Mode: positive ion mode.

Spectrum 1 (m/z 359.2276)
84.0463 40
86.0985 47
102.0568 36
116.0713 36 C5H10NO2+
182.1283 68 C9H16N3O+
183.1120 100 C9H15N2O2+
197.1278 71 C10H17N2O2+
200.1384 44 C9H18N3O2+
201.1214 35
215.1379 60 C10H19N2O3+
Best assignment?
[M+H]+ of C16H30N4O5; a weak lead is Gln-Val-Leu, CC(C)CC(NC(=O)C(NC(=O)C(N)CCC(N)=O)C(C)C)C(=O)O or something close to it. (p = 0.50). It comes off at 2.4 min.
Candidates for C16H30N4O5 [M+H]+, with the chance of each: Gln-Val-Leu, CC(C)CC(NC(=O)C(NC(=O)C(N)CCC(N)=O)C(C)C)C(=O)O (0.28); Gln-Val-Ile, CCC(C)C(NC(=O)C(NC(=O)C(N)CCC(N)=O)C(C)C)C(=O)O (0.08); something else (0.64)

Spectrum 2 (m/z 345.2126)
86.0984 50
127.0870 34 C6H11N2O+
135.0552 59 C7H7N2O+
141.1023 78 C7H13N2O+
152.0694 27 C6H8N4O+•
155.1182 37 C8H15N2O+
169.0972 30 C8H13N2O2+
186.1229 75 C8H16N3O2+
200.1383 55 C9H18N3O2+
212.0367 100
Annotation?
Ion C15H29N4O5+, likely [M+H]+ of C15H28N4O5; structure open. This scan alone may not settle the call. (p = 0.93). It comes off at 2.5 min.
Candidates for C15H28N4O5 [M+H]+, with the chance of each: Asn-Val-Leu, CC(C)CC(NC(=O)C(NC(=O)C(N)CC(N)=O)C(C)C)C(=O)O (0.17); Asn-Val-Ile, CCC(C)C(NC(=O)C(NC(=O)C(N)CC(N)=O)C(C)C)C(=O)O (0.05); something else (0.78)

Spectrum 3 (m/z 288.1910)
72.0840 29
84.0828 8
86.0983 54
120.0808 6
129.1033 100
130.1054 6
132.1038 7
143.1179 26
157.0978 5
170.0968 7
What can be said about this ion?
Ion formula C13H26N3O4+; adduct and structure open. This scan alone may not settle the call. It comes off at 2.5 min.

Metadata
Organism: Homo sapiens
Acquired on: maXis
Preparation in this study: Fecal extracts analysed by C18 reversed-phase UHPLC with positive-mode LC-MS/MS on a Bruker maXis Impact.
Material: feces
Time: baseline
Method: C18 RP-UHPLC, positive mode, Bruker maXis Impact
Treatment: baseline before ketone supplementation
Study: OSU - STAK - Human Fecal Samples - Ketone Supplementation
